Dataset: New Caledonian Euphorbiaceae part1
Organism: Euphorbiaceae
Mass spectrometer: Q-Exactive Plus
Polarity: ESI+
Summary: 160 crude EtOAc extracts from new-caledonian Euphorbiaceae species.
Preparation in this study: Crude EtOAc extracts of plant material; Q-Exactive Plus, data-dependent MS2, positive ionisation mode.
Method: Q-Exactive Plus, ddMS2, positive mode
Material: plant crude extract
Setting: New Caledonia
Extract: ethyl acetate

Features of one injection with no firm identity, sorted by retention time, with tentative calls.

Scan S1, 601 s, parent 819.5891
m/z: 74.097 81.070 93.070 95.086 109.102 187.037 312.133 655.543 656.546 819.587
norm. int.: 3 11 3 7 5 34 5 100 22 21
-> Small ions: 109.102 C8H13+, 95.086 C7H11+, 81.070 C6H9+.

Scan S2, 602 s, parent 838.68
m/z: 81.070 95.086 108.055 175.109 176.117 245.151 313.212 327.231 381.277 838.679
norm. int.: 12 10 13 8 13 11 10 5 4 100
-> Small ions: 95.086 C7H11+, 81.070 C6H9+.

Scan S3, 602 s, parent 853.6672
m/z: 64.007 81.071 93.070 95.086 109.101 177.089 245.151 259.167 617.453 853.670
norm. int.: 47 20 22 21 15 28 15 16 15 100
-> Small ions: 109.101 C8H13+, 95.086 C7H11+, 93.070 C7H9+.

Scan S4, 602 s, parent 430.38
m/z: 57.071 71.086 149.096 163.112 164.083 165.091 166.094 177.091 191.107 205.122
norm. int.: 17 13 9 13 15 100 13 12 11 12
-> Small ions: 163.112 C11H15O+, 149.096 C10H13O+.

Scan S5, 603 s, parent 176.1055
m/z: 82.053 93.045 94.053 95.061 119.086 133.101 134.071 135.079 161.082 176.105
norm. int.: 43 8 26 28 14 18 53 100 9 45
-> Small ions: 161.082 C8H9N4+, 134.071 C7H8N3+, 119.086 C9H11+.

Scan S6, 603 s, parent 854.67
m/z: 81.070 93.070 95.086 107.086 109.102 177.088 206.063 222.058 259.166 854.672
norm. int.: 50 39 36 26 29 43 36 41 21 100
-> Small ions: 109.102 C8H13+, 107.086 C8H11+, 95.086 C7H11+, 93.070 C7H9+, 81.070 C6H9+.

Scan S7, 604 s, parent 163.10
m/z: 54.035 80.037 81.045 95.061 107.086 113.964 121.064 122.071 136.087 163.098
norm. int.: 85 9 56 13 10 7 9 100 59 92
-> Small ions: 107.086 C8H11+, 95.061 C5H7N2+, 81.045 C4H5N2+.

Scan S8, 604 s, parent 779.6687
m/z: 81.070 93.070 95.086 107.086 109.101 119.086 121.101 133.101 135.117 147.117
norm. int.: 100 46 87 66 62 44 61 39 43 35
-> Small ions: 119.086 C9H11+, 109.101 C8H13+, 107.086 C8H11+, 95.086 C7H11+, 93.070 C7H9+, 81.070 C6H9+.

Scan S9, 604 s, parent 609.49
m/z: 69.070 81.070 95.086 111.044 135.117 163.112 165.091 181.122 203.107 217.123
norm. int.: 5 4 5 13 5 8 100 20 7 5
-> Small ions: 163.112 C11H15O+, 111.044 C6H7O2+, 95.086 C7H11+.

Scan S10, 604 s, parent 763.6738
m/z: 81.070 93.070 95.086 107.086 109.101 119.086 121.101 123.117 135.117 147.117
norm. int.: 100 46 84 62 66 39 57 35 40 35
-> Small ions: 119.086 C9H11+, 109.101 C8H13+, 107.086 C8H11+, 95.086 C7H11+, 93.070 C7H9+, 81.070 C6H9+.

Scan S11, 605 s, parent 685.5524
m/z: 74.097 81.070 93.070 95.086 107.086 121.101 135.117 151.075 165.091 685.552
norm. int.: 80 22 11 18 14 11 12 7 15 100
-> Small ions: 107.086 C8H11+, 95.086 C7H11+, 93.070 C7H9+, 81.070 C6H9+, 74.097 C4H12N+.

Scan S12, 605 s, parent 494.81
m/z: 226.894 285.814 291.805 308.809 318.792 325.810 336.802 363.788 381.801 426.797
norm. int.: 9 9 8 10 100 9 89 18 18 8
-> Reads as inorganic or metal-containing ion. Confidence 0.80.

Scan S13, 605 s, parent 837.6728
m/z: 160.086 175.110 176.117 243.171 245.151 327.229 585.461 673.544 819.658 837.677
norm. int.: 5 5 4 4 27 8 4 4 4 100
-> No confident match or formula.

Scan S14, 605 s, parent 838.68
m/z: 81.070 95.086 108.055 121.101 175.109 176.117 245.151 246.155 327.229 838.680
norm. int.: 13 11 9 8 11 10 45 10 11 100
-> Small ions: 95.086 C7H11+, 81.070 C6H9+.

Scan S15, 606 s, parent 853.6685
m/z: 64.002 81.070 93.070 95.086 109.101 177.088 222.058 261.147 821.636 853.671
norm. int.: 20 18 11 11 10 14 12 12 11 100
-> Small ions: 109.101 C8H13+, 95.086 C7H11+, 93.070 C7H9+, 81.070 C6H9+.

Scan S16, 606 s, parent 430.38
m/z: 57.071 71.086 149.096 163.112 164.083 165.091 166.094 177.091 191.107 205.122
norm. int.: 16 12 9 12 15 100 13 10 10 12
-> Small ions: 163.112 C11H15O+, 149.096 C10H13O+.

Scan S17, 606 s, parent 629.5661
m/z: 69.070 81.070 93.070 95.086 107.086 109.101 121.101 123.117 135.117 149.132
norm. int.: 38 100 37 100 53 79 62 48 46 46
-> Small ions: 149.132 C11H17+, 109.101 C8H13+, 107.086 C8H11+, 95.086 C7H11+, 93.070 C7H9+, 81.070 C6H9+, 69.070 C5H9+.

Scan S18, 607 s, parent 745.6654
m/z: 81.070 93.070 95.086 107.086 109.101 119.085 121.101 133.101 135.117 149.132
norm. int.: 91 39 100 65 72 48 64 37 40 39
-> Small ions: 119.085 C9H11+, 109.101 C8H13+, 107.086 C8H11+, 95.086 C7H11+, 93.070 C7H9+, 81.070 C6H9+.

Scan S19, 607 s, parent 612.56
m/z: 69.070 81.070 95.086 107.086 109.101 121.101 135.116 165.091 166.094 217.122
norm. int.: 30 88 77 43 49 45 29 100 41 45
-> Small ions: 109.101 C8H13+, 107.086 C8H11+, 95.086 C7H11+, 81.070 C6H9+, 69.070 C5H9+.

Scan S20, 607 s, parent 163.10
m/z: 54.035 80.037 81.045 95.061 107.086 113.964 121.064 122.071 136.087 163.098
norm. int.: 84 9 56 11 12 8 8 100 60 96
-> Small ions: 107.086 C8H11+, 95.061 C5H7N2+, 81.045 C4H5N2+.

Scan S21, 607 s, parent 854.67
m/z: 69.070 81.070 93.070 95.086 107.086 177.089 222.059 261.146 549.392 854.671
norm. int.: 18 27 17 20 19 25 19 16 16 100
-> Small ions: 107.086 C8H11+, 95.086 C7H11+, 93.070 C7H9+, 81.070 C6H9+.

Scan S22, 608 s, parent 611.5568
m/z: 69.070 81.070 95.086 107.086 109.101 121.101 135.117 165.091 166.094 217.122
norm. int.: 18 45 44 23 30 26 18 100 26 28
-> Small ions: 109.101 C8H13+, 107.086 C8H11+, 95.086 C7H11+, 81.070 C6H9+.

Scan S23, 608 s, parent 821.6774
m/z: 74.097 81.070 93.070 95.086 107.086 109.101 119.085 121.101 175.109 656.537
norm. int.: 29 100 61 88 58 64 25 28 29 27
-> Small ions: 119.085 C9H11+, 109.101 C8H13+, 107.086 C8H11+, 95.086 C7H11+, 93.070 C7H9+, 81.070 C6H9+, 74.097 C4H12N+.

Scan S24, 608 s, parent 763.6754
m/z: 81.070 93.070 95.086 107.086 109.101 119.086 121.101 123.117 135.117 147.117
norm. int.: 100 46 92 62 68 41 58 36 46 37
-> Small ions: 119.086 C9H11+, 109.101 C8H13+, 107.086 C8H11+, 95.086 C7H11+, 93.070 C7H9+, 81.070 C6H9+.

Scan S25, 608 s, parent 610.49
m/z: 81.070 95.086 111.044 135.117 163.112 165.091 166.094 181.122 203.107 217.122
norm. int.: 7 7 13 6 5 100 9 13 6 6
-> Small ions: 163.112 C11H15O+, 111.044 C6H7O2+, 95.086 C7H11+, 81.070 C6H9+.

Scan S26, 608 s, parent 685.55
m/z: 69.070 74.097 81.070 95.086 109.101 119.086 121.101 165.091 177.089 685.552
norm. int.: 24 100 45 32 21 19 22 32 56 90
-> Small ions: 165.091 C10H13O2+, 119.086 C9H11+, 109.101 C8H13+, 81.070 C6H9+.

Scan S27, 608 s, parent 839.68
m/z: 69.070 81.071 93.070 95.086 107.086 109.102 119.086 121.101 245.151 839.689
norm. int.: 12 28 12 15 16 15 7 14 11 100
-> Small ions: 119.086 C9H11+, 109.102 C8H13+, 107.086 C8H11+, 95.086 C7H11+, 93.070 C7H9+, 69.070 C5H9+.

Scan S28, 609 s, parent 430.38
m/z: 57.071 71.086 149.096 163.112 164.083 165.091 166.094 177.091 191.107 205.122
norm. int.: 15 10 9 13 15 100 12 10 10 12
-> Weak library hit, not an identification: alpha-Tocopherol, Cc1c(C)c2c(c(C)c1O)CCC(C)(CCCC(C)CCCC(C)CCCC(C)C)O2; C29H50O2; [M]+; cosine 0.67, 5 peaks. Small ions: 163.112 C11H15O+, 149.096 C10H13O+, 71.086 C5H11+.

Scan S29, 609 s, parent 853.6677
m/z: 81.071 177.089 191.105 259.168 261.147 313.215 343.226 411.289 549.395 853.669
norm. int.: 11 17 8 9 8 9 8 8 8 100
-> Unknown.

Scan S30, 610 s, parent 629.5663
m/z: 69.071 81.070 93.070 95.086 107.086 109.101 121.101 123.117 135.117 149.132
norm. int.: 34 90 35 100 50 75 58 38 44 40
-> Small ions: 149.132 C11H17+, 109.101 C8H13+, 107.086 C8H11+, 95.086 C7H11+, 93.070 C7H9+, 81.070 C6H9+.

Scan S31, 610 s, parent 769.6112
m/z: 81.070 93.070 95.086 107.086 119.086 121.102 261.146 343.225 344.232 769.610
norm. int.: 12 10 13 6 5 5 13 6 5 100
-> Small ions: 119.086 C9H11+, 107.086 C8H11+, 95.086 C7H11+, 93.070 C7H9+, 81.070 C6H9+.

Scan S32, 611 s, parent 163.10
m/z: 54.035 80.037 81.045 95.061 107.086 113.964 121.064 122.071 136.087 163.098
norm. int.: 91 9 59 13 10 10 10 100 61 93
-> Small ions: 122.071 C6H8N3+, 107.086 C8H11+, 95.061 C5H7N2+, 81.045 C4H5N2+.

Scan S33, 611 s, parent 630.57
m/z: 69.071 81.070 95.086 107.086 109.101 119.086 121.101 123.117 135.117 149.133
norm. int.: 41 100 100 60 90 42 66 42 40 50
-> Small ions: 149.133 C11H17+, 119.086 C9H11+, 109.101 C8H13+, 107.086 C8H11+, 95.086 C7H11+, 81.070 C6H9+.

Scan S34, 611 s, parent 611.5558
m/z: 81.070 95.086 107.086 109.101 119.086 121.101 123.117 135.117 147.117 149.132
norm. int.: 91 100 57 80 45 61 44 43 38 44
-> Small ions: 149.132 C11H17+, 119.086 C9H11+, 109.101 C8H13+, 107.086 C8H11+, 95.086 C7H11+, 81.070 C6H9+.
